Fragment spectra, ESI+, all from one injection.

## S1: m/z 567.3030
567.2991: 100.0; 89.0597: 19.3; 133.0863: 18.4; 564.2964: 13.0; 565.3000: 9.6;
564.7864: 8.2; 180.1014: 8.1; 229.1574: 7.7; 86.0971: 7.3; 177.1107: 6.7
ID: Low-mass fragments fit 133.0863 C6H13O3+, 89.0597 C4H9O2+. Often a marker: 133.0863 (polyethylene glycol unit), 89.0597 (polyethylene glycol unit); isomers are possible. tR 3.8 min.

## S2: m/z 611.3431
470.2644: 100.0 [C26H36N3O5+ loss of C7H11NO2]; 611.3416: 93.9 [C33H47N4O7+ (precursor)]; 486.2619: 60.1 [C28H38O7+•]; 345.1810: 52.1 [C19H25N2O4+]; 471.2675: 26.6;
487.2662: 24.2; 344.1725: 21.7 [C19H24N2O4+•]; 346.1848: 14.9; 609.3231: 11.4; 343.1637: 10.5
ID: Best ion formula, uncertain: C33H47N4O7+. tR 3.8 min.

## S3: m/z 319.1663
148.0757: 100.0 [C9H10NO+ loss of C8H13NO3]; 166.0860: 45.1 [C9H12NO2+ loss of C8H11NO2]; 194.0822: 37.8; 134.0607: 27.6 [C8H8NO+ loss of C9H15NO3]; 149.0799: 13.0;
176.0702: 12.2 [C10H10NO2+ loss of C7H13NO2]; 106.0644: 11.9 [C7H8N+]; 124.0746: 11.0; 123.0447: 9.9 [C7H7O2+ loss of C10H16N2O2]; 135.0677: 7.1
ID: Ion C17H23N2O4+, likely [M+H]+ of C17H22N2O4; structure open. tR 3.8 min.

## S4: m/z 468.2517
344.1735: 100.0 [C19H24N2O4+•]; 345.1765: 31.5; 343.1634: 20.9; 285.1595: 18.6 [C17H21N2O2+ loss of C9H13NO3]; 189.0445: 5.2;
347.1712: 5.0; 317.1303: 4.8; 168.0796: 4.6; 180.1012: 4.4 [C10H14NO2+]; 110.0704: 4.4 [C5H8N3+]
ID: Best ion formula, uncertain: C26H34N3O5+. A better scan would help confirm this. tR 3.8 min.

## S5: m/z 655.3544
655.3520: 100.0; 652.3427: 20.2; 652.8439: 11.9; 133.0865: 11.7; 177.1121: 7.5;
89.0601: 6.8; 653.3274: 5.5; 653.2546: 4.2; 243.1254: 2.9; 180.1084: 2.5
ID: Low-mass fragments fit 133.0865 C6H13O3+, 89.0601 C4H9O2+. Often a marker: 133.0865 (polyethylene glycol unit), 89.0601 (polyethylene glycol unit); isomers are possible. tR 3.9 min.

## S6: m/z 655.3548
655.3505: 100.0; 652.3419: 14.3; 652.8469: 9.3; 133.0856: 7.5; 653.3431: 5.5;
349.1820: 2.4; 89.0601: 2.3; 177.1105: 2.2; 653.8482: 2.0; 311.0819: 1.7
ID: Low-mass fragments fit 133.0856 C6H13O3+, 89.0601 C4H9O2+. Often a marker: 133.0856 (polyethylene glycol unit), 89.0601 (polyethylene glycol unit); isomers are possible. tR 3.9 min.

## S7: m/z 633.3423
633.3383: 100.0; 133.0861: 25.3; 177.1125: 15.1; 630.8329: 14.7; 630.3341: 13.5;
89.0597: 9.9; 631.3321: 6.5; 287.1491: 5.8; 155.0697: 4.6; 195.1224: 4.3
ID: Low-mass fragments fit 133.0861 C6H13O3+, 89.0597 C4H9O2+. Often a marker: 133.0861 (polyethylene glycol unit), 89.0597 (polyethylene glycol unit); isomers are possible. tR 3.9 min.

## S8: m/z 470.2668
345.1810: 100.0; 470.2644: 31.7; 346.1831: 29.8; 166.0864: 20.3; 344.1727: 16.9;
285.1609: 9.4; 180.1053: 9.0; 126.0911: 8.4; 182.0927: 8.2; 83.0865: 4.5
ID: Low-mass fragments fit 166.0864 C9H12NO2+, 126.0911 C7H12NO+. tR 3.9 min.

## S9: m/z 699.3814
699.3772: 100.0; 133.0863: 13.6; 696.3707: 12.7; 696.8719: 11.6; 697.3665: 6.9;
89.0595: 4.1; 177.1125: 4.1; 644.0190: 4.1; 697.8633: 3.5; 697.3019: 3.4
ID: Low-mass fragments fit 133.0863 C6H13O3+, 89.0595 C4H9O2+. Often a marker: 133.0863 (polyethylene glycol unit), 89.0595 (polyethylene glycol unit); isomers are possible. tR 3.9 min.

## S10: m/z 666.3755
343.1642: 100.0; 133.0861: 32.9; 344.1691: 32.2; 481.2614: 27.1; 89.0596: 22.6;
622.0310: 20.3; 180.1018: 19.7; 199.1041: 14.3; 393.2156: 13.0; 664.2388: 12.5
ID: Low-mass fragments fit 133.0861 C6H13O3+, 89.0596 C4H9O2+. Often a marker: 133.0861 (polyethylene glycol unit), 89.0596 (polyethylene glycol unit); isomers are possible. tR 4.0 min.

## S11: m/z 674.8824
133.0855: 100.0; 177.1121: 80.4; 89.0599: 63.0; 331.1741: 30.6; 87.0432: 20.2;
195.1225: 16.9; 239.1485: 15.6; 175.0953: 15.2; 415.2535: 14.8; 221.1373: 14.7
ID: Low-mass fragments fit 133.0855 C6H13O3+, 89.0599 C4H9O2+. Often a marker: 133.0855 (polyethylene glycol unit), 89.0599 (polyethylene glycol unit); isomers are possible. tR 4.0 min.

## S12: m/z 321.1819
108.0806: 100.0 [C7H10N+]; 136.0761: 81.4 [C8H10NO+ loss of C9H15NO3]; 150.0918: 81.3 [C9H12NO+ loss of C8H13NO3]; 168.1022: 36.2 [C9H14NO2+ loss of C8H11NO2]; 126.0911: 22.7 [C7H12NO+ loss of C10H13NO3];
83.0855: 15.5 [C6H11+]; 178.0855: 14.0 [C10H12NO2+ loss of C7H13NO2]; 196.0969: 12.9 [C10H14NO3+ loss of C7H11NO]; 109.0867: 7.4; 137.0792: 5.7
ID: Ion C17H25N2O4+, likely [M+H]+ of C17H24N2O4; structure open. tR 4.0 min.

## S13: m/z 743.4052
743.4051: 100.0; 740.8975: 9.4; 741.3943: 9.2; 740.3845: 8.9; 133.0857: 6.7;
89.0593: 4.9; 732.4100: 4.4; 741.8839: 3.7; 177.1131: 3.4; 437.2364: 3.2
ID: Low-mass fragments fit 133.0857 C6H13O3+, 89.0593 C4H9O2+. Often a marker: 133.0857 (polyethylene glycol unit), 89.0593 (polyethylene glycol unit); isomers are possible. tR 4.0 min.

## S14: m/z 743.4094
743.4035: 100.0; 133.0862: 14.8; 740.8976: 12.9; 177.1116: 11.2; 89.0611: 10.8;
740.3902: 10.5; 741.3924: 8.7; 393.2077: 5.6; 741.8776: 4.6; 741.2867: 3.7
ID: Low-mass fragments fit 133.0862 C6H13O3+. Often a marker: 133.0862 (polyethylene glycol unit); isomers are possible. tR 4.0 min.

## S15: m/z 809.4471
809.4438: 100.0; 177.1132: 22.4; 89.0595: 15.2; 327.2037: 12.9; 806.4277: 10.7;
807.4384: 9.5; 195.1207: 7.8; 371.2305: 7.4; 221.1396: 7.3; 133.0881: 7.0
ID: Low-mass fragments fit 89.0595 C4H9O2+. Often a marker: 89.0595 (polyethylene glycol unit); isomers are possible. tR 4.1 min.

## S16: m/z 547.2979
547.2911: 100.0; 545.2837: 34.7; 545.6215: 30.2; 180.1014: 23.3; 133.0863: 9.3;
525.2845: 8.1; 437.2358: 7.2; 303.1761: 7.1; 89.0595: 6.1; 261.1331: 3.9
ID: Low-mass fragments fit 133.0863 C6H13O3+, 89.0595 C4H9O2+. Often a marker: 133.0863 (polyethylene glycol unit), 89.0595 (polyethylene glycol unit); isomers are possible. tR 4.1 min.

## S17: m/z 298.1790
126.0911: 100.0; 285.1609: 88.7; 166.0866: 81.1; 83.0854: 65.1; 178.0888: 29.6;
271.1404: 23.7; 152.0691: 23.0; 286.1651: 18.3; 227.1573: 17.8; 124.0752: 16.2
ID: Low-mass fragments fit 166.0866 C9H12NO2+, 126.0911 C7H12NO+, 83.0854 C6H11+. tR 4.2 min.

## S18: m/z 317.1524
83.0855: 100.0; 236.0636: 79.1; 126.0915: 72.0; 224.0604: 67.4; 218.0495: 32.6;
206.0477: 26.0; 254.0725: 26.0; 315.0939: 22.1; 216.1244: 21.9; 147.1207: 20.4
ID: Low-mass fragments fit 126.0915 C7H12NO+, 83.0855 C6H11+. tR 4.2 min.

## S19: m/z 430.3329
430.3320: 100.0 [C27H44NO3+ (precursor)]; 128.0705: 51.3 [C6H10NO2+]; 161.1323: 11.0 [C12H17+]; 100.0752: 8.2 [C5H10NO+]; 255.2117: 7.5 [C19H27+ loss of C8H17NO3];
273.2213: 6.9 [C19H29O+ loss of C8H15NO2]; 156.1009: 4.0 [C8H14NO2+]; 129.0728: 3.9; 140.1078: 3.6 [C8H14NO+]; 110.0602: 3.0 [C6H8NO+]
ID: Ion C27H44NO3+, likely [M+H]+ of C27H43NO3; structure open. tR 4.2 min.

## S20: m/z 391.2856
355.2652: 100.0; 147.1172: 75.7 [C11H15+]; 119.0849: 64.6 [C9H11+]; 161.1309: 63.8; 133.1004: 63.7 [C10H13+];
145.1013: 61.1 [C11H13+]; 107.0848: 60.0 [C8H11+]; 213.1621: 59.1; 159.1166: 56.4 [C12H15+]; 337.2547: 44.6
ID: Ion C24H39O4+, likely [M+H]+ of C24H38O4; structure open. Likely class: Steroids and steroid derivatives. tR 4.3 min.
Candidates, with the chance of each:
  CC(CCC(=O)O)C1CCC2C3CC(=O)C4CC(O)CCC4(C)C3CCC12C as [M+H]+: 0.16
  3beta,7beta-Dihydroxychol-5-en-24-oic Acid, CC(CCC(=O)O)C1CCC2C3C(O)C=C4CC(O)CCC4(C)C3CCC12C as [M+H]+: 0.06
  Muricholic acid, CC(CCC(=O)O)C1CCC2C3C(O)C(O)C4CC(O)CCC4(C)C3CCC12C as [M+H-H2O]+: 0.04
  12alpha-hydroxy-3-oxo-5beta-cholan-24-oate, CC(CCC(=O)O)C1CCC2C3CCC4CC(=O)CCC4(C)C3CC(O)C12C as [M+H]+: 0.04
  not listed: 0.70

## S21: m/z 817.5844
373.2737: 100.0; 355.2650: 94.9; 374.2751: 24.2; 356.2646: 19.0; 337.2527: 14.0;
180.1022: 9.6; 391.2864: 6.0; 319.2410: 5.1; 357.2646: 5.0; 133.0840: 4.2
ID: Composition C48H81O10+; not identified further. A better scan would help confirm this. tR 4.3 min.

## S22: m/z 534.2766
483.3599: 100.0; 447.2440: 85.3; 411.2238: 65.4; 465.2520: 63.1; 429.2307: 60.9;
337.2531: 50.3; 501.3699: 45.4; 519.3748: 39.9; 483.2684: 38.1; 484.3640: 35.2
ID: Unassigned. tR 4.3 min.

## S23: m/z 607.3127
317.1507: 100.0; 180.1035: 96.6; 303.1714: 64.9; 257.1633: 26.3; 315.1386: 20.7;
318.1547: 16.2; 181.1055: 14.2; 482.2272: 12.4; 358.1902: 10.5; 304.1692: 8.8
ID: Best ion formula, uncertain: C33H43N4O7+. A better scan would help confirm this. tR 4.3 min.

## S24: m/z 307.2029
122.0964: 100.0 [C8H12N+ loss of C9H15NO3]; 182.1178: 41.7 [C10H16NO2+ loss of C7H11NO]; 164.1068: 12.1 [C10H14NO+ loss of C7H13NO2]; 123.0996: 8.7; 136.1119: 7.6 [C9H14N+ loss of C8H13NO3];
126.0920: 6.8 [C7H12NO+ loss of C10H15NO2]; 108.0805: 5.4 [C7H10N+ loss of C10H17NO3]; 83.0856: 5.2 [C6H11+]; 183.1217: 4.4; 247.1797: 4.4 [C15H23N2O+ loss of C2H4O2]
ID: Best ion formula, uncertain: C17H27N2O3+. tR 4.4 min.

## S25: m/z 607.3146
180.1022: 100.0 [C10H14NO2+]; 303.1704: 53.3 [C17H23N2O3+]; 317.1511: 22.1 [C20H19N3O+•]; 304.1745: 11.6; 181.1050: 10.9;
301.1526: 5.4; 482.2287: 4.8 [C26H32N3O6+ loss of C7H11NO]; 484.2444: 4.6 [C26H34N3O6+ loss of C7H9NO]; 124.0747: 4.0; 182.0797: 3.7
ID: Ion C33H43N4O7+, likely [M+H]+ of C33H42N4O7; structure open. Likely class: Tetrapyrroles and derivatives. tR 4.4 min.

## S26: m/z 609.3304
180.1017: 100.0 [C10H14NO2+]; 303.1702: 49.6 [C17H23N2O3+]; 358.1889: 10.9 [C20H26N2O4+•]; 484.2768: 10.8; 181.1046: 8.9;
359.1952: 8.0 [C20H27N2O4+]; 304.1732: 7.6; 357.1802: 6.9 [C20H25N2O4+]; 164.0710: 5.2 [C9H10NO2+]; 124.0761: 3.9
ID: Ion C33H45N4O7+, likely [M+H]+ of C33H44N4O7; structure open. Likely class: Tetrapyrroles and derivatives. tR 4.5 min.
Candidates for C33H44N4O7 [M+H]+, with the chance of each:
  CCC1=C(C)C(Cc2[nH]c(Cc3[nH]c(CC4NC(=O)C(C)=C4CCO)c(C)c3CCC(=O)O)c(CCC(=O)O)c2C)NC1=O: 0.30
  CC=C1C(=O)NC(Cc2[nH]c(Cc3[nH]c(=CC4NC(=O)C(C)C4CC)c(=CO)c3CCC(=O)O)c(CCC(=O)O)c2C)C1C: 0.04
  CCC1C(=O)NC(Cc2[nH]c(Cc3[nH]c(C=C4NC(=O)C(C)C4CC)c(C)c3CCC(=O)O)c(CCC(=O)O)c2C)C1=CO: 0.04
  not listed: 0.62

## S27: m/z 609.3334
180.1020: 100.0 [C10H14NO2+]; 303.1707: 45.7 [C17H23N2O3+]; 484.2830: 16.6; 181.1049: 9.5; 304.1735: 7.3;
359.1988: 6.1; 124.0764: 5.8 [C7H10NO+]; 485.2815: 5.2 [C31H37N2O3+ loss of C2H8N2O4]; 182.0818: 3.7; 287.1352: 3.6
ID: Ion C33H45N4O7+, likely [M+H]+ of C33H44N4O7; structure open. Likely class: Tetrapyrroles and derivatives. tR 4.5 min.
Candidates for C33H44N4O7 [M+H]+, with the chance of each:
  CCC1=C(C)C(Cc2[nH]c(Cc3[nH]c(CC4NC(=O)C(C)=C4CCO)c(C)c3CCC(=O)O)c(CCC(=O)O)c2C)NC1=O: 0.30
  CC=C1C(=O)NC(Cc2[nH]c(Cc3[nH]c(=CC4NC(=O)C(C)C4CC)c(=CO)c3CCC(=O)O)c(CCC(=O)O)c2C)C1C: 0.04
  CCC1C(=O)NC(Cc2[nH]c(Cc3[nH]c(C=C4NC(=O)C(C)C4CC)c(C)c3CCC(=O)O)c(CCC(=O)O)c2C)C1=CO: 0.04
  not listed: 0.62

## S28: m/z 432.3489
414.3367: 100.0 [C27H44NO2+ loss of H2O]; 415.3395: 36.2; 112.0753: 28.9 [C6H10NO+]; 84.0798: 14.0 [C5H10N+]; 161.1319: 9.1 [C12H17+];
273.2195: 8.0; 416.3449: 7.0; 147.1161: 6.0 [C11H15+]; 107.0863: 5.5 [C8H11+]; 430.3307: 4.8
ID: Composition C27H46NO3+; not identified further. A better scan would help confirm this. tR 4.5 min.

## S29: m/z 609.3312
180.1019: 100.0 [C10H14NO2+]; 303.1704: 59.8 [C17H23N2O3+]; 484.2444: 15.9 [C26H34N3O6+ loss of C7H11NO]; 181.1051: 15.0; 304.1721: 9.6;
124.0771: 8.3; 182.0817: 7.2 [C9H12NO3+]; 317.1518: 6.1; 305.1817: 4.6 [C12H25N4O5+]; 164.0701: 3.5
ID: Ion C33H45N4O7+, likely [M+H]+ of C33H44N4O7; structure open. tR 4.5 min.
Candidates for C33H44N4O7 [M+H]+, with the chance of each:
  CCC1=C(C)C(Cc2[nH]c(Cc3[nH]c(CC4NC(=O)C(C)=C4CCO)c(C)c3CCC(=O)O)c(CCC(=O)O)c2C)NC1=O: 0.30
  CC=C1C(=O)NC(Cc2[nH]c(Cc3[nH]c(=CC4NC(=O)C(C)C4CC)c(=CO)c3CCC(=O)O)c(CCC(=O)O)c2C)C1C: 0.04
  CCC1C(=O)NC(Cc2[nH]c(Cc3[nH]c(C=C4NC(=O)C(C)C4CC)c(C)c3CCC(=O)O)c(CCC(=O)O)c2C)C1=CO: 0.04
  not listed: 0.62

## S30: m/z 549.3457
300.1829: 100.0 [C18H24N2O2+•]; 299.1758: 51.6 [C18H23N2O2+]; 549.3427: 22.3 [C32H45N4O4+ (precursor)]; 425.2663: 20.0 [C25H35N3O3+•]; 301.1869: 17.9;
424.2592: 10.3 [C25H34N3O3+ loss of C7H11NO]; 426.2715: 5.4; 302.1899: 2.9
ID: Ion C32H45N4O4+, likely [M+H]+ of C32H44N4O4; structure open. Likely class: Tetrapyrroles and derivatives. A better scan would help confirm this. tR 4.6 min.

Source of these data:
Species: Homo sapiens
Instrument: maXis
Preparation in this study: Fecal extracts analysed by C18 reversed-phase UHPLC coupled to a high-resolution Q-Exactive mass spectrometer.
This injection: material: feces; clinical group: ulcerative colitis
Title: IBD Severity Part 2 Human Samples
